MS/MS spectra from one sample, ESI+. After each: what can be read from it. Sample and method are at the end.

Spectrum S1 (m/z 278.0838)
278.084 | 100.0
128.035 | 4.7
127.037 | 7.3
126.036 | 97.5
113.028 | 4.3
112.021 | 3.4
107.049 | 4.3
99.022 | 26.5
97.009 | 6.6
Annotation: Candidate ion formulas, none certain: C14H16NO3S+ 0.58. The first would be C14H15NO3S as [M+H]+. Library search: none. Eluted at 11.8 min.

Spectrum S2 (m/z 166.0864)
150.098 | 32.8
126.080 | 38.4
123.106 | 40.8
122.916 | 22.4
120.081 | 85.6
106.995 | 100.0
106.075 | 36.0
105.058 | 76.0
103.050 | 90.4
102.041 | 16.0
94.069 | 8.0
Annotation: Losses from the precursor: CH2O2 to 120.081. C9H12NO2+; most likely C9H11NO2 as [M+H]+. No structure assigned. Much of the strong signal is not assigned to this ion. Eluted at 11.9 min.

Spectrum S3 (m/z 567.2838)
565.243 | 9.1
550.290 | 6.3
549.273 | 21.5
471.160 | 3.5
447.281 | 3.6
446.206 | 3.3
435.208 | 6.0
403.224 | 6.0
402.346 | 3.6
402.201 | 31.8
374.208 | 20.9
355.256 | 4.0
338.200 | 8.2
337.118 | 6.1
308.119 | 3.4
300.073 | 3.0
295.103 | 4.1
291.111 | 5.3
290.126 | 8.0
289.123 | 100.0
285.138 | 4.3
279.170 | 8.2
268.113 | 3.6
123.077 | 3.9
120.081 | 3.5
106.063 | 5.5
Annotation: Losses from the precursor: H2O to 549.273. Peaks explained: 549.273 C27H41N4O6S+, 338.200 C15H32NO5S+. Tentative composition C27H43N4O7S+. Eluted at 11.9 min.
Possible structures for C27H42N4O7S [M+H]+ (probability): CCC(C)C(NC(=O)C(C)O)C(=O)NC(CS)C(=O)NC(C(=O)NC(Cc1ccccc1)C(=O)O)C(C)CC (in silico): 0.11; something else: 0.89

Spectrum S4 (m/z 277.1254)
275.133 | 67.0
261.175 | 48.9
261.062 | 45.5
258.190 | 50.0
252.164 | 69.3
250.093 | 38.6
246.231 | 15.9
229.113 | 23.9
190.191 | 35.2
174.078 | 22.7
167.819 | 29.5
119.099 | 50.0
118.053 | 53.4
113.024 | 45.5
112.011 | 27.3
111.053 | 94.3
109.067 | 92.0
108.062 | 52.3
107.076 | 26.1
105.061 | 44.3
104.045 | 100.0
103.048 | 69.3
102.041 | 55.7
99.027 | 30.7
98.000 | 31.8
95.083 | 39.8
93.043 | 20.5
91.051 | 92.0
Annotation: Fragments with one fitting formula: 113.024 C5H5O3+, 103.048 C3H7N2O2+. No confident formula. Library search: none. Eluted at 11.9 min.

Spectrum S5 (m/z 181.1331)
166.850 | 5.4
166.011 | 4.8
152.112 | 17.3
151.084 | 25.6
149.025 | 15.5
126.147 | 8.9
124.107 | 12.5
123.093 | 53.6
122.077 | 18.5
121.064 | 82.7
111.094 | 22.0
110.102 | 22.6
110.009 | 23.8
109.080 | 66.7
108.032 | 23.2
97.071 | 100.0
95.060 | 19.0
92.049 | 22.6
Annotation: Tentative composition C10H17N2O+. This scan alone may not settle the call. Much of the strong signal is not assigned to this ion. Eluted at 12.0 min.

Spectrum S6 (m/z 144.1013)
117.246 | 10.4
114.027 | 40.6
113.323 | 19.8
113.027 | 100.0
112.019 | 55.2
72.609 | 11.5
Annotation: Ion formula C7H14NO2+; adduct and structure open. Much of the strong signal is not assigned to this ion. Eluted at 12.1 min.

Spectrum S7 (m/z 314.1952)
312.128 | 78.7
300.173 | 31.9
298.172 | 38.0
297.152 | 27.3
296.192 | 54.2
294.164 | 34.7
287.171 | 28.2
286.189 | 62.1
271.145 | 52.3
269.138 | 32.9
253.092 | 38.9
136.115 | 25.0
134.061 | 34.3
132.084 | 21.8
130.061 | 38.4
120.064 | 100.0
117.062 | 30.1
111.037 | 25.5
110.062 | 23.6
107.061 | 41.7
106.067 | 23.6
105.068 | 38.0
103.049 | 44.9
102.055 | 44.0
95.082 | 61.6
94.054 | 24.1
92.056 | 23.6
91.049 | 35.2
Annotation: Losses from the precursor: C2H7N to 269.138. Fragments with one fitting formula: 120.064 C4H10NO3+, 102.055 C4H8NO2+. No confident formula. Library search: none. Eluted at 12.1 min.

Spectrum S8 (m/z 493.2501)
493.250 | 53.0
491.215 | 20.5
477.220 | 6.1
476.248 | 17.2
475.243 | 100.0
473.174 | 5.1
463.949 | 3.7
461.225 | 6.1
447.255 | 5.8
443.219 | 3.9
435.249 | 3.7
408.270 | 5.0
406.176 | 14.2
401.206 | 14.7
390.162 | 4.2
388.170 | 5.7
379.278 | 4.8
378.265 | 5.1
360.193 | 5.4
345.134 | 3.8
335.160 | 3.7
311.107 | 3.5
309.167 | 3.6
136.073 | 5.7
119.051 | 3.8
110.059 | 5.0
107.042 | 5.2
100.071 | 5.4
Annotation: Losses from the precursor: H2O to 475.243. Candidate ion formulas, none certain: C25H37N2O8+ 0.27. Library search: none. Eluted at 12.2 min.

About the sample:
Organism or sample type: Bacillus axarquiensis
Instrument: micrOTOF-Q II
This injection: medium: A1 liquid medium; extract: ethyl acetate; method: C18 reverse phase, ESI positive, micrOTOF-Q II; material: bacterial culture extract; insecticidal activity class: C
Title: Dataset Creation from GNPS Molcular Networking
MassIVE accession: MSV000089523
